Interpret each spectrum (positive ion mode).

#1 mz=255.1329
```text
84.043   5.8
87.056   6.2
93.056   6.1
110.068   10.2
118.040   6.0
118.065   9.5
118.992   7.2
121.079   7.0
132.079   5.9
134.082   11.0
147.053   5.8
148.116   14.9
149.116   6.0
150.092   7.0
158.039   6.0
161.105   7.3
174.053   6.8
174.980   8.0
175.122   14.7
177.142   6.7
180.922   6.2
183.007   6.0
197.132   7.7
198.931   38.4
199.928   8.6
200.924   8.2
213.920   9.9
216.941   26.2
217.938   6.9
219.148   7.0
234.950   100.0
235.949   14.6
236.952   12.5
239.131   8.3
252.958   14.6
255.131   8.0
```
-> Tentative composition C12H19N2O4+. This scan alone may not settle the call. Much of the strong signal is not assigned to this ion. Elutes at 48 s.

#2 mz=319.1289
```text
84.045   4.2 [C4H6NO+]
93.076   4.7
97.066   4.3
108.040   4.2
110.074   5.6
141.066   5.8 [C6H9N2O2+ loss of C10H10O3]
157.964   4.7
166.053   5.7
172.142   4.3
173.108   4.2 [C11H13N2+ loss of C5H6O5]
175.082   4.2
187.125   4.2
198.076   10.2 [C9H12NO4+ loss of C7H7NO]
205.104   5.7
209.072   4.2 [C13H9N2O+ loss of C3H10O4]
211.087   100.0 [C13H11N2O+ loss of C3H8O4]
212.091   20.5
212.121   8.0
213.069   7.1
215.114   5.3
221.126   5.2
222.079   6.2
223.089   13.9
224.089   4.2
241.095   9.1
245.138   4.0
253.094   5.8
267.130   7.0
273.121   4.8
273.156   8.1
283.103   6.3
301.118   24.3 [C16H17N2O4+ loss of H2O]
302.122   12.8
308.914   4.0
317.147   14.0
319.130   5.0 [C16H19N2O5+ (precursor)]
```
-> C16H19N2O5+; most likely C16H18N2O5 as [M+H]+. No structure assigned. Confidence 0.71. Elutes at 43 s.
Structure candidates for C16H18N2O5 [M+H]+, most likely first: OCc1cc2c([nH]c3ccccc32)c(C(O)C(O)C(O)CO)n1 6%; OCC(O)C(O)CC(O)c1nccc2c1[nH]c1cccc(O)c12 (in silico) 4%; something else 90%

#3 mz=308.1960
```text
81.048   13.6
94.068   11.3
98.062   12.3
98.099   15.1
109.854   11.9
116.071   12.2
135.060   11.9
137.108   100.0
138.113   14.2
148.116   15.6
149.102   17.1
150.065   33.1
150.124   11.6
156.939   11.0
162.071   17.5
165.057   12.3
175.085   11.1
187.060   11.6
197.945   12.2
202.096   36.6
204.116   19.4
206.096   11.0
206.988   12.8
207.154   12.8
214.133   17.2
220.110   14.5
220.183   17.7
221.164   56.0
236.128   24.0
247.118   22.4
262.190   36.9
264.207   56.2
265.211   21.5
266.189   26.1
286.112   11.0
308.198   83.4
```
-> Tentative composition C16H26N3O3+. This scan alone may not settle the call. Elutes at 45 s.

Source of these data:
Source: Mus musculus
Acquired on: maXis
This injection: time: d0 pre treatment; material: feces; method: C18 reverse phase, positive ESI LC-MS/MS; treatment stage: Pre-treatment; treatment: drinking water only (control)
Tags: Metabolomics
